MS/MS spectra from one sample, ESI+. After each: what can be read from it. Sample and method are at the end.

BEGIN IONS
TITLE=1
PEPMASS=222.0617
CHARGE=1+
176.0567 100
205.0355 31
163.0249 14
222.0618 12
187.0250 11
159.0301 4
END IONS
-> Losses from the precursor: NH3 to 205.0355, H2O + NH3 to 187.0250, CH2O2 to 176.0567. Candidate ion formulas, none certain: C8H16NO2S2+ (score 0.14, explains 88%). Retention time: 448 s.

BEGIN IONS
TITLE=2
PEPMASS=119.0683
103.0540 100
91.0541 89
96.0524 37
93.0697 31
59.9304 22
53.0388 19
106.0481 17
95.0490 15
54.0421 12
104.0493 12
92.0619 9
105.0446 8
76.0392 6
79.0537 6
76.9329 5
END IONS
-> Composition C8H8N+; not identified further. The selected precursor is its M+1 isotope peak. Retention time: 452 s.

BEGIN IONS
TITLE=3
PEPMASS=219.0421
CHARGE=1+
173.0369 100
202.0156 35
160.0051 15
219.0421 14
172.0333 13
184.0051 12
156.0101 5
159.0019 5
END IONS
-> Probably not a sample metabolite as such: iron adduct ion, FeC6H15N2O3+. Confidence 0.66. Retention time: 447 s.

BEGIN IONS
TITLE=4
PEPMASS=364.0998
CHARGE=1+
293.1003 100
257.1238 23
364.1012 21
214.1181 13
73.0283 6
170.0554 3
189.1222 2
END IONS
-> C15H19NNaO8+; most likely C15H19NO8 as [M+Na]+. No structure assigned. This ion alone may not settle the call. Confidence 0.85. Retention time: 449 s.
Peak assignments: 73.0283 C3H5O2+; 364.1012 C15H19NNaO8+ precursor

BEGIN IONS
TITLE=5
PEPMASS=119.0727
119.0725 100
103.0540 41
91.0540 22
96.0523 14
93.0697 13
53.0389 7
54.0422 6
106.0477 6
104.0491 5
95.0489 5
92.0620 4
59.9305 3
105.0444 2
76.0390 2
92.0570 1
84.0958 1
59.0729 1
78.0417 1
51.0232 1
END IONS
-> Small ions: 104.0491 C7H6N+, 103.0540 C8H7+, 91.0540 C7H7+, 53.0389 C4H5+. Often a marker: 91.0540 (benzyl or tropylium); isomers are possible. Retention time: 450 s.

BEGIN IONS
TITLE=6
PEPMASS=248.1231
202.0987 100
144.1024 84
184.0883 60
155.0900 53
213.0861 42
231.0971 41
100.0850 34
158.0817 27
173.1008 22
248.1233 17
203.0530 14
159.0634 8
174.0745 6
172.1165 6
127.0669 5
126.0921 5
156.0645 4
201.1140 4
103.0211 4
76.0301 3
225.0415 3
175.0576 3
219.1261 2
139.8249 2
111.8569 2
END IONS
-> Losses from the precursor: NH3 to 231.0971, H2O + NH3 to 213.0861. Small ions: 144.1024 C7H14NO2+. Retention time: 452 s.

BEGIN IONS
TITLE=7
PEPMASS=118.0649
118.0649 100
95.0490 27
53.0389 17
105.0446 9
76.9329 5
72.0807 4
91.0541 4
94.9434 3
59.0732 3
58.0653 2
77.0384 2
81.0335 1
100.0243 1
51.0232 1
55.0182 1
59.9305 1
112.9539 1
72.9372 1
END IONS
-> Composition C8H8N+; not identified further. Retention time: 449 s.

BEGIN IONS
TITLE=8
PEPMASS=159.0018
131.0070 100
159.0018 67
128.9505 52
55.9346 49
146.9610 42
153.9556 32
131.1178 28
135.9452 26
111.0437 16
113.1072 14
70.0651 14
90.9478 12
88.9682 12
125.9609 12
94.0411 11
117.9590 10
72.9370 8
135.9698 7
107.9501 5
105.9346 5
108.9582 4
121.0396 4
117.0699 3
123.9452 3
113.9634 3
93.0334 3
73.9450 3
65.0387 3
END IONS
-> Losses from the precursor: CO to 131.0070. Retention time: 450 s.

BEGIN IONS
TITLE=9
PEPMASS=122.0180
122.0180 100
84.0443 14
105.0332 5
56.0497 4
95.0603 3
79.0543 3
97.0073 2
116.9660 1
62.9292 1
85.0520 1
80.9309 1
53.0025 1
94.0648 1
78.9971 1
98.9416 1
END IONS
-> Unknown. Retention time: 447 s.

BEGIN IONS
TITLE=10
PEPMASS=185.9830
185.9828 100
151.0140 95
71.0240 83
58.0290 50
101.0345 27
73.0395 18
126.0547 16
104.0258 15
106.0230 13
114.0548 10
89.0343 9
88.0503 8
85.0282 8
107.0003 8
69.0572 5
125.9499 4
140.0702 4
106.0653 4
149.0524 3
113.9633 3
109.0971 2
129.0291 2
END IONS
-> C4H6ClKN3O+; most likely C4H6ClN3O as [M+K]+. No structure assigned. This ion alone may not settle the call. Confidence 0.71. Retention time: 454 s.
Peak assignments: 58.0290 C2H4NO+ (C2H2ClKN2 lost); 71.0240 C2H3N2O+ (C2H3ClKN lost); 73.0395 C2H5N2O+ (C2HClKN lost); 125.9499 C3H2ClKN+ (CH4N2O lost); 185.9828 C4H6ClKN3O+ precursor

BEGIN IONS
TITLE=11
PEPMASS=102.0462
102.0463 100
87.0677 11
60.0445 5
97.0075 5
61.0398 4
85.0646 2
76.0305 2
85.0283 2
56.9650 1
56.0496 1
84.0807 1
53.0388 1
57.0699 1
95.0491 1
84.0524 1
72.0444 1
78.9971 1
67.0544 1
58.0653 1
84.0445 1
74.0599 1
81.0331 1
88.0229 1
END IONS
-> Small ions: 53.0388 C4H5+. Retention time: 450 s.

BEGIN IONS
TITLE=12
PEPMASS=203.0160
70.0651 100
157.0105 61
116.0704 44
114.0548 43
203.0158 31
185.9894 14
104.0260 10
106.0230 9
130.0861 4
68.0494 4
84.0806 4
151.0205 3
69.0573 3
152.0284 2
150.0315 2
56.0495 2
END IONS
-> C5H11Cl2N2O2+; most likely C5H10Cl2N2O2 as [M+H]+. No structure assigned. Likely class: Carboxylic acids and derivatives. The selected precursor is its M+2 isotope peak. Confidence 0.77. Retention time: 450 s.

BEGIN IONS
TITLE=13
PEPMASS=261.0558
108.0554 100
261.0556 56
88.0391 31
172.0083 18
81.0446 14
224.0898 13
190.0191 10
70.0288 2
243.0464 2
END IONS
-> Small ions: 108.0554 C5H6N3+, 88.0391 C3H6NO2+, 81.0446 C4H5N2+. Retention time: 451 s.

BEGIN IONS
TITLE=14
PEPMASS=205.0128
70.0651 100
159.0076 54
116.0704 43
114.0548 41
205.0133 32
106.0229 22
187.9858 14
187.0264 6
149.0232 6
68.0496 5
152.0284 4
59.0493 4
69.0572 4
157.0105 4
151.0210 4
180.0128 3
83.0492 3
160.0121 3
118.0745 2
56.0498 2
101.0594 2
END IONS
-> Losses from the precursor: NH3 to 187.9858, CH2O2 to 159.0076. Retention time: 452 s.

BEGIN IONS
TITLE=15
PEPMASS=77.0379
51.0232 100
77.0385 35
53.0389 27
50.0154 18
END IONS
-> Ion formula probably C6H5+. Confidence 0.67. Retention time: 450 s.
Peak assignments: 50.0154 C4H2+•; 51.0232 C4H3+ (C2H2 lost); 77.0385 C6H5+ precursor
Candidates for C6H6O [M+H-H2O]+, with the chance of each: Phenol, Oc1ccccc1 0.55; something else 0.45

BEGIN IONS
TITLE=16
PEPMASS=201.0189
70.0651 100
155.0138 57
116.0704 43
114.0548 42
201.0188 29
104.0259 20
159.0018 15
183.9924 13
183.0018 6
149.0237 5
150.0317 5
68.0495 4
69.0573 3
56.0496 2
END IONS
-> C5H11Cl2N2O2+; most likely C5H10Cl2N2O2 as [M+H]+. No structure assigned. Confidence 0.86. Retention time: 450 s.
Peak assignments: 70.0651 C4H8N+ (CH3Cl2NO2 lost); 104.0259 C4H7ClN+ (CH4ClNO2 lost); 116.0704 C5H10NO2+ (HCl2N lost); 150.0317 C5H9ClNO2+ (H2ClN lost); 155.0138 C4H9Cl2N2+ (CH2O2 lost); 183.9924 C5H8Cl2NO2+ (NH3 lost); 201.0188 C5H11Cl2N2O2+ precursor
Candidates for C5H10Cl2N2O2 [M+H]+, with the chance of each: 2-amino-5-(dichloroamino)pentanoic acid, NC(CCCN(Cl)Cl)C(=O)O 0.49; O=C(O)C(CCCNCl)NCl (in silico) 0.06; something else 0.45

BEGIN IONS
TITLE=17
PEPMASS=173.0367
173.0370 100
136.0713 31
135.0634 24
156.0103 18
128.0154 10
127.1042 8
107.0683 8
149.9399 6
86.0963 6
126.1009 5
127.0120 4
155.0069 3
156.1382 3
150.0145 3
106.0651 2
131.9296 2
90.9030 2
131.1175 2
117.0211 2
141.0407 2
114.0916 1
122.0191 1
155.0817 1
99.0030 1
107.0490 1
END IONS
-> Losses from the precursor: NH3 to 156.0103, CH3NO to 128.0154. Retention time: 448 s.

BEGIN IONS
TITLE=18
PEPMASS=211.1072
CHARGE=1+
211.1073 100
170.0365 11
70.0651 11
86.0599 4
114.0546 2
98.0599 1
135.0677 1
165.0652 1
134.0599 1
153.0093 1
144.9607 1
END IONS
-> C10H15N2O3+; most likely C10H14N2O3 as [M+H]+. No structure assigned. Confidence 0.87. Retention time: 446 s.
Peak assignments: 70.0651 C4H8N+ (C6H7NO3 lost); 86.0599 C4H8NO+ (C6H7NO2 lost); 98.0599 C5H8NO+ (C5H7NO2 lost); 114.0546 C5H8NO2+ (C5H7NO lost); 134.0599 C8H8NO+ (C2H7NO2 lost); 165.0652 C8H9N2O2+ (C2H6O lost); 211.1073 C10H15N2O3+ precursor
Candidates for C10H14N2O3 [M+H]+, with the chance of each: Cyclic-Pro-hyp, O=C1C2CC(O)CN2C(=O)C2CCCN12 0.36; C=CCC1C(=O)N2CCCC2C(=O)N1O 0.05; O=C1C2C(O)CCN2C(=O)C2CCCN12 (in silico) 0.04; something else 0.55

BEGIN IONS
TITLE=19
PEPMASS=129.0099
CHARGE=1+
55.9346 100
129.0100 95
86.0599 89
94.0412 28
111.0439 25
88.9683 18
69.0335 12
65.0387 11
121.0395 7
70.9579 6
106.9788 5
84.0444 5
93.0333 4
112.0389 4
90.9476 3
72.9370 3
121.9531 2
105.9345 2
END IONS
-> Composition C6H6ClO+; not identified further. This scan alone may not settle the call. Retention time: 448 s.

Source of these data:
Species: Homo sapiens
Preparation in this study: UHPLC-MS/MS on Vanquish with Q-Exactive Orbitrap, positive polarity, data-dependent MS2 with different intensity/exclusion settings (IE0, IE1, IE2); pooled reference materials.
Material: serum (reference material SRM 909c)
Method: LC-MS/MS positive, data-dependent MS2 setting IE2
Study: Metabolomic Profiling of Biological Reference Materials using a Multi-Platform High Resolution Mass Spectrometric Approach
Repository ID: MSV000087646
